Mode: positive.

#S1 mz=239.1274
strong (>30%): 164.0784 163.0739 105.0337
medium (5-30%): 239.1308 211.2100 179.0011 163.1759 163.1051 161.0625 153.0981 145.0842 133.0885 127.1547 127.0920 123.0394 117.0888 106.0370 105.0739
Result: C13H19O4+; most likely C13H18O4 as [M+H]+. No structure assigned. Some main peaks are unassigned, so the spectrum may be mixed. RT = 52 s

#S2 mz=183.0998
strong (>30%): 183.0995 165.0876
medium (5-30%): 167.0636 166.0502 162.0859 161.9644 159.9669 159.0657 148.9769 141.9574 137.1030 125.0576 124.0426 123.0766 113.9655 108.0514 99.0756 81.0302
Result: Precursor loses H2O to 165.0876. Best ion formula, uncertain: C6H11N6O+. A better scan would help confirm this. Some main peaks are unassigned, so the spectrum may be mixed. RT = 53 s

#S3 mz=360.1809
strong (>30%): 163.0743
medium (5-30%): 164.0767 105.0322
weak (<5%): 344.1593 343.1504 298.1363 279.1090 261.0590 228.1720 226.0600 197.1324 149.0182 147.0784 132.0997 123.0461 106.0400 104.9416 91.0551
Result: Ion formula C20H26NO5+; adduct and structure open. A better scan would help confirm this. RT = 54 s

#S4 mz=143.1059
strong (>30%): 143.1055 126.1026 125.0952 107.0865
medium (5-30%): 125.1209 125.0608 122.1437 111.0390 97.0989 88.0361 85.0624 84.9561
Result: Precursor loses H2O to 125.0952, CH2O2 to 97.0989. Ion formula C8H15O2+; adduct and structure open. A better scan would help confirm this. RT = 57 s

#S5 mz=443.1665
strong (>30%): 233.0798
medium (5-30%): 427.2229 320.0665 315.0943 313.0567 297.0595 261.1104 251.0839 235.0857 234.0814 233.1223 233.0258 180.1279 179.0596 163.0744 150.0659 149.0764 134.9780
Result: Best ion formula, uncertain: C22H28NaO8+. A better scan would help confirm this. RT = 59 s

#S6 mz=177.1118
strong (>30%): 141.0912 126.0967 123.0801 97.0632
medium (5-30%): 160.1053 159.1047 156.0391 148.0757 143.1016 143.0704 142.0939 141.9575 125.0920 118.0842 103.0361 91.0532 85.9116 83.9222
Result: Precursor loses 3 H2O to 123.0801. Ion formula C8H17O4+; adduct and structure open. Some main peaks are unassigned, so the spectrum may be mixed. RT = 63 s

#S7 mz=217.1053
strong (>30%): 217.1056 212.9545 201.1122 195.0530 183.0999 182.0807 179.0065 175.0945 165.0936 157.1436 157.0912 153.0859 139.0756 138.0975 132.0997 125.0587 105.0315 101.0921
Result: Precursor loses C2H2O to 175.0945. No confident formula. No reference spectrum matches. RT = 63 s

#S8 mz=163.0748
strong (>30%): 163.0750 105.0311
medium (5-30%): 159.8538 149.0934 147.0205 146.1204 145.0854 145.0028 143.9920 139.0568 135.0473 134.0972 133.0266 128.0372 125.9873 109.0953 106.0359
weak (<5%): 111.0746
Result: Ion formula C10H11O2+; adduct and structure open. A better scan would help confirm this. Some main peaks are unassigned, so the spectrum may be mixed. RT = 84 s

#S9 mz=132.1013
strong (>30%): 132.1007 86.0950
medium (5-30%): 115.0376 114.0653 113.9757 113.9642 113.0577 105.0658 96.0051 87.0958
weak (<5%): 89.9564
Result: Precursor loses CH2O2 to 86.0950. Best ion formula, uncertain: C6H14NO2+. A better scan would help confirm this. RT = 84 s

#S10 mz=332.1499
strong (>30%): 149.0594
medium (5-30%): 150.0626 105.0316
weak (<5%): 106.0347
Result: Best ion formula, uncertain: C18H22NO5+. This ion alone may not settle the call. RT = 85 s

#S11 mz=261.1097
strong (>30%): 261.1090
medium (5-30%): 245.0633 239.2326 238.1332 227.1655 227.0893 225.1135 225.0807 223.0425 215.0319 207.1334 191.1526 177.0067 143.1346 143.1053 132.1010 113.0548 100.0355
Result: Ion formula C13H18NaO4+; adduct and structure open. This ion alone may not settle the call. RT = 87 s

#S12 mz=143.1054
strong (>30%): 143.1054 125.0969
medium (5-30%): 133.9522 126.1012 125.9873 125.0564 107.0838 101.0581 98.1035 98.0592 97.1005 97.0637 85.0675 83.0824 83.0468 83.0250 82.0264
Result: Precursor loses 2 H2O to 107.0838, C3H6 to 101.0581, CH2O2 to 97.1005, C2H6O to 97.0637. Small ions: 97.1005 C7H13+. No confident formula. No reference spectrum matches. RT = 88 s

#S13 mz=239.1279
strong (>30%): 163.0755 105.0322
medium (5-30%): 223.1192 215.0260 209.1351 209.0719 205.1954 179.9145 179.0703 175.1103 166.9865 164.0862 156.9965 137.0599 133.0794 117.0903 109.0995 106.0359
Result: Precursor loses CH2O2 + H2O to 175.1103. C13H19O4+; most likely C13H18O4 as [M+H]+. No structure assigned. RT = 88 s.
Chance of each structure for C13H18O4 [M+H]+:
- 1-(2-hydroxypropoxy)propan-2-yl benzoate, CC(O)COCC(C)OC(=O)c1ccccc1, p=38%
- 1-(1-hydroxypropan-2-yloxy)propan-2-yl benzoate, CC(CO)OCC(C)OC(=O)c1ccccc1, p=7%
- other, p=55%

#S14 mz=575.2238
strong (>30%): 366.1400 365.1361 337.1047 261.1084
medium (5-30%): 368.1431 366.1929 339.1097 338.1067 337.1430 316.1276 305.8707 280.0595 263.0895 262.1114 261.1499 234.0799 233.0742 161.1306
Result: C31H36NaO9+; most likely C31H36O9 as [M+Na]+. No structure assigned. RT = 88 s

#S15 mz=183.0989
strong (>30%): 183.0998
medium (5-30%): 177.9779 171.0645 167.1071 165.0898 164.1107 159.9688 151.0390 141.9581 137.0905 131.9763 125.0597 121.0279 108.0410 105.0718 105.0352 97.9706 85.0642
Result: Small ions: 125.0597 C7H9O2+. No confident formula. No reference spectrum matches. RT = 89 s

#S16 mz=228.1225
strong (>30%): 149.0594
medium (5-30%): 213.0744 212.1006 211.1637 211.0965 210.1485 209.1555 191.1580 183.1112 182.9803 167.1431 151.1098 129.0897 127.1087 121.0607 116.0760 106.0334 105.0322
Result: Best ion formula, uncertain: C11H18NO4+. RT = 90 s

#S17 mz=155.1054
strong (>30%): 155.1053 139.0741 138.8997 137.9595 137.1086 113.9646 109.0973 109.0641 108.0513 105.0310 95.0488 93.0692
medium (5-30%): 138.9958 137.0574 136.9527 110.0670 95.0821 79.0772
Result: Precursor loses C2H6O to 109.0641. Small ions: 93.0692 C7H9+. No confident formula. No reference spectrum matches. RT = 95 s

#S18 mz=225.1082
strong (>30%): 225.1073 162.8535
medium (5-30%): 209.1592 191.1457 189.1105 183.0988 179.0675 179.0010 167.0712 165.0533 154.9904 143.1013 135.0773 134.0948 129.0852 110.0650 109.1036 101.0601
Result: Small ions: 101.0601 C5H9O2+. No confident formula. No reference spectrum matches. RT = 102 s

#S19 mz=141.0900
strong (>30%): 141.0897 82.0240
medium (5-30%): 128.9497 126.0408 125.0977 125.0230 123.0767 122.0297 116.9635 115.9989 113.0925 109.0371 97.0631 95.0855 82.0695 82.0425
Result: Small ions: 95.0855 C7H11+. No confident formula. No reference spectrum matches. RT = 104 s

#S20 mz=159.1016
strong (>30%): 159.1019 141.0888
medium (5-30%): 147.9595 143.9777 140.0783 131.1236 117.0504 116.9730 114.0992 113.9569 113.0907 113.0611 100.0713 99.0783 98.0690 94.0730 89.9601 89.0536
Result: Best ion formula, uncertain: C8H15O3+. Some main peaks are unassigned, so the spectrum may be mixed. RT = 105 s

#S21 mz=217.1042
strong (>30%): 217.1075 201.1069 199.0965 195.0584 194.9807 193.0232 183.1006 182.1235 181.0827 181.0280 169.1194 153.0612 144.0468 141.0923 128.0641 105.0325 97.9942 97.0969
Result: Precursor loses 2 H2O to 181.0827. No confident formula. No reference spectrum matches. RT = 105 s

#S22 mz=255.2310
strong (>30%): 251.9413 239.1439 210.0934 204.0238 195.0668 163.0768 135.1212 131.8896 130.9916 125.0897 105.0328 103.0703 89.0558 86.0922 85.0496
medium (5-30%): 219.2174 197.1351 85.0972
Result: Best ion formula, uncertain: C16H31O2+. A better scan would help confirm this. Some main peaks are unassigned, so the spectrum may be mixed. RT = 106 s

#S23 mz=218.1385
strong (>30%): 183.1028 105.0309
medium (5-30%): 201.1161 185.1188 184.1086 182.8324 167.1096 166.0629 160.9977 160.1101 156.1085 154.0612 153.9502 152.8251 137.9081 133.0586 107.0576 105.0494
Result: Best ion formula, uncertain: C10H20NO4+. Some main peaks are unassigned, so the spectrum may be mixed. RT = 108 s

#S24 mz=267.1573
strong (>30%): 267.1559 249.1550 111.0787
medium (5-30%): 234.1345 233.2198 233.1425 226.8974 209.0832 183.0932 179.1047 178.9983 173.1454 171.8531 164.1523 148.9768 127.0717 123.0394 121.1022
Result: No confident formula. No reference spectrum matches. RT = 109 s

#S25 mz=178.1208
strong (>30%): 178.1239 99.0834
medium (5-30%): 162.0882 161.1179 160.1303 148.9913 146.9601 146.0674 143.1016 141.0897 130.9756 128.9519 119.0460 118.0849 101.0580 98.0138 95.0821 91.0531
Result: Precursor loses C3H9N to 119.0460. Small ions: 91.0531 C7H7+. No confident formula. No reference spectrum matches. RT = 110 s

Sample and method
Source: Homo sapiens
Mass spectrometer: maXis
Study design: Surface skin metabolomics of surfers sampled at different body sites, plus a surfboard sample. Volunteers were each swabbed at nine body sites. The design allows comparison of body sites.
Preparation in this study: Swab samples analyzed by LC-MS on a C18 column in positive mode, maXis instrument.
Material: skin swab, chest
Method: C18 column, positive mode, maXis
Project: Surferbiome London
